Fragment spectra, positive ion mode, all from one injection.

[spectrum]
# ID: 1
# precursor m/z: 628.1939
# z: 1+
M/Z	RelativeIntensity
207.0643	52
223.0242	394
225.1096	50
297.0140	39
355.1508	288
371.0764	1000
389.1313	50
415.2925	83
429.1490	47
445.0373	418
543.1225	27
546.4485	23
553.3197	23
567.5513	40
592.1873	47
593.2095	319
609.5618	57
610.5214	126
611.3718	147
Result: Likely siloxane background ion. A better scan would help confirm this. RT 10.2 min.

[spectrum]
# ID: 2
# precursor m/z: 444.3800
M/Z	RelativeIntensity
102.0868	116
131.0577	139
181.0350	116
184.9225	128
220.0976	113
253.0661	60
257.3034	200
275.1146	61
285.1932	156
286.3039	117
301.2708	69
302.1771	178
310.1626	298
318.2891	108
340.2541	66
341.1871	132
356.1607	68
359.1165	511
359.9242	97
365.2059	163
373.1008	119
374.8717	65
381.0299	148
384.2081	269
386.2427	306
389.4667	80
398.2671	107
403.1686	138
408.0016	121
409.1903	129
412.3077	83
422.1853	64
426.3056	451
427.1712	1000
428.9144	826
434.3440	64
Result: Likely siloxane background ion. A better scan would help confirm this. RT 10.3 min.

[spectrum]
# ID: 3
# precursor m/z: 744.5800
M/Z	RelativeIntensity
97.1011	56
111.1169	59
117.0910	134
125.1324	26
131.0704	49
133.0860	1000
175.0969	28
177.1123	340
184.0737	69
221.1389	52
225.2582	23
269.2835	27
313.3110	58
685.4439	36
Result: [M+NH4]+ of C38H78O12; a weak lead is CCCCCCCCCCCCCCCCOCCOCCOCCOCCOCCOCCOCCOCCOCCOCCOCCO or something close to it. Likely class: Organooxygen compounds. RT 9.9 min.
Chance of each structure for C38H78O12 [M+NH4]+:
CCCCCCCCCCCCCCCCOCCOCCOCCOCCOCCOCCOCCOCCOCCOCCOCCO, p=0.62
none of these, p=0.38
Fragment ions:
313.3110 C20H41O2+
221.1389 C10H21O5+
177.1123 C8H17O4+
133.0860 C6H13O3+
131.0704 C6H11O3+
117.0910 C6H13O2+
111.1169 C8H15+
97.1011 C7H13+

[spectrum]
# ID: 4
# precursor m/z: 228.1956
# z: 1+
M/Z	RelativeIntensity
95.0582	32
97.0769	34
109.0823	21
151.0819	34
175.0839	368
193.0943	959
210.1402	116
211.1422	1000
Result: Best ion formula, uncertain: C13H26NO2+. A better scan would help confirm this. Much of the strong signal is not assigned to this ion. RT 10.4 min.

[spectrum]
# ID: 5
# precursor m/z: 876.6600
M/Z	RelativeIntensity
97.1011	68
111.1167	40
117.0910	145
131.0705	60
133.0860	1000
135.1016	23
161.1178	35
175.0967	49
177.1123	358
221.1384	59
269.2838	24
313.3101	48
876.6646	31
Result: C44H94NO15+; most likely C44H90O15 as [M+NH4]+. No structure assigned. Likely class: Organooxygen compounds. RT 9.5 min.
Chance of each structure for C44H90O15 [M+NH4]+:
CCCCCCCCCCCCCCCCOCCOCCOCCOCCOCCOCCOCCOCCOCCOCCOCCOCCOCCOCCO, p=0.48
none of these, p=0.52
Fragment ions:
876.6646 C44H94NO15+ (precursor)
313.3101 C20H41O2+
221.1384 C10H21O5+
177.1123 C8H17O4+
175.0967 C8H15O4+
133.0860 C6H13O3+
131.0705 C6H11O3+
117.0910 C6H13O2+
111.1167 C8H15+
97.1011 C7H13+

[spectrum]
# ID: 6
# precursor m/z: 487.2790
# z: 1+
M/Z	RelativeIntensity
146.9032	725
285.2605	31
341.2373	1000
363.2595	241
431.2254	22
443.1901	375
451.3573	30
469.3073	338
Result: Best ion formula, uncertain: C23H45NaO7P+. A better scan would help confirm this. RT 9.2 min.

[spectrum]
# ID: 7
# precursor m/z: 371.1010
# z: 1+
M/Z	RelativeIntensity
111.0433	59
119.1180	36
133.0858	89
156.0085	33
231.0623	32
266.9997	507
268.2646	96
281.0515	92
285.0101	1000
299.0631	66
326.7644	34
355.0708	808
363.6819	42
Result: Likely siloxane background ion. A better scan would help confirm this. RT 10.4 min.

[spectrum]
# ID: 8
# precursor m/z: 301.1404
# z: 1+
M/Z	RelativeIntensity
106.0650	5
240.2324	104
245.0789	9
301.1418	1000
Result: Best ion formula, uncertain: C16H22NaO4+. RT 9.4 min.

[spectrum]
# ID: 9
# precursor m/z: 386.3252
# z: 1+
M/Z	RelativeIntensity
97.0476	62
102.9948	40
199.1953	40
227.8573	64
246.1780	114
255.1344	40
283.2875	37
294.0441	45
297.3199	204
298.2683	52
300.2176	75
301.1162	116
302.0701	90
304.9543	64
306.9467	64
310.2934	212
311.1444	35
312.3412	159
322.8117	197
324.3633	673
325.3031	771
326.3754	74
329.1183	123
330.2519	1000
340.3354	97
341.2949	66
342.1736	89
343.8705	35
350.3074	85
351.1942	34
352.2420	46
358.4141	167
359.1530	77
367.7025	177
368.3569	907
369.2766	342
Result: Best ion formula, uncertain: C22H44NO4+. A better scan would help confirm this. Much of the strong signal is not assigned to this ion. RT 9.9 min.

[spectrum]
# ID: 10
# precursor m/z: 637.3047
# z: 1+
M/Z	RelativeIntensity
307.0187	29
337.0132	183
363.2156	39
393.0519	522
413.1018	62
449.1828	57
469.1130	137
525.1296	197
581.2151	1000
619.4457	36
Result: Best ion formula, uncertain: C33H51O8P2+. A better scan would help confirm this. Much of the strong signal is not assigned to this ion. RT 9.7 min.

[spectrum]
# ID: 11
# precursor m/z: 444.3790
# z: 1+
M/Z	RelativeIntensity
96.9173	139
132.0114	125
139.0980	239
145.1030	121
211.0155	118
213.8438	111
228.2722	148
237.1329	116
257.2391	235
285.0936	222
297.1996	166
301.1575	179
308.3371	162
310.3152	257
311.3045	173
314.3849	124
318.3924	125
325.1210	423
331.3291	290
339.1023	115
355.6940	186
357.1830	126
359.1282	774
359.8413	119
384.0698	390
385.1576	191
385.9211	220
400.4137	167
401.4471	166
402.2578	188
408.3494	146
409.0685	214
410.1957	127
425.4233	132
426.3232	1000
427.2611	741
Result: Likely siloxane background ion. A better scan would help confirm this. RT 9.8 min.

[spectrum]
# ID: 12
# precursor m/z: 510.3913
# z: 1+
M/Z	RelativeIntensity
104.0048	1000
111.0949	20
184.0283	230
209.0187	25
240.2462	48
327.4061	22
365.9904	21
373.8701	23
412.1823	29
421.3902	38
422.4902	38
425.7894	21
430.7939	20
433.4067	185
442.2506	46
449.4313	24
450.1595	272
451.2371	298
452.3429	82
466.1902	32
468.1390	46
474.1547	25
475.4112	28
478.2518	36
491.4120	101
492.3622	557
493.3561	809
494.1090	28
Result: Best ion formula, uncertain: C26H57NO6P+. A better scan would help confirm this. RT 10.1 min.

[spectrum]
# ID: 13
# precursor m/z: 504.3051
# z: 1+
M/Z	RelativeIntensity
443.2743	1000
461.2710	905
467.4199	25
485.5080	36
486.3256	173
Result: Ion formula C23H48NNaO7P+; adduct and structure open. A better scan would help confirm this. Much of the strong signal is not assigned to this ion. RT 9.5 min.

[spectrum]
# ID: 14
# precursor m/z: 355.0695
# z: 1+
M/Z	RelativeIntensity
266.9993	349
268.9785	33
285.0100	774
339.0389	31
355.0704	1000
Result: Likely siloxane background ion. RT 10.2 min.

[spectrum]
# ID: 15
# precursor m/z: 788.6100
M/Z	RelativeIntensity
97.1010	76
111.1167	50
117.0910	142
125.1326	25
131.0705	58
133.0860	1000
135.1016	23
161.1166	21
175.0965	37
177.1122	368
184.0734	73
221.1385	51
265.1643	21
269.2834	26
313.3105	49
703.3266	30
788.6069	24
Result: [M+NH4]+ of C40H82O13; a weak lead is CCCCCCCCCCCCCCCCOCCOCCOCCOCCOCCOCCOCCOCCOCCOCCOCCOCCO or something close to it. Likely class: Organooxygen compounds. RT 9.8 min.
Chance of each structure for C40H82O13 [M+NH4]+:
CCCCCCCCCCCCCCCCOCCOCCOCCOCCOCCOCCOCCOCCOCCOCCOCCOCCO, p=0.58
CCCCCCCCC(CCCCCC)COCCOCCOCCOCCOCCOCCOCCOCCOCCOCCOCCOCCO, p=0.04
none of these, p=0.38
Fragment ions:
788.6069 C40H86NO13+ (precursor)
313.3105 C20H41O2+
221.1385 C10H21O5+
177.1122 C8H17O4+
133.0860 C6H13O3+
131.0705 C6H11O3+
117.0910 C6H13O2+
111.1167 C8H15+
97.1010 C7H13+

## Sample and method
Organism or sample type: Homo sapiens
Mass spectrometer: LTQ Velos ETD
Sample: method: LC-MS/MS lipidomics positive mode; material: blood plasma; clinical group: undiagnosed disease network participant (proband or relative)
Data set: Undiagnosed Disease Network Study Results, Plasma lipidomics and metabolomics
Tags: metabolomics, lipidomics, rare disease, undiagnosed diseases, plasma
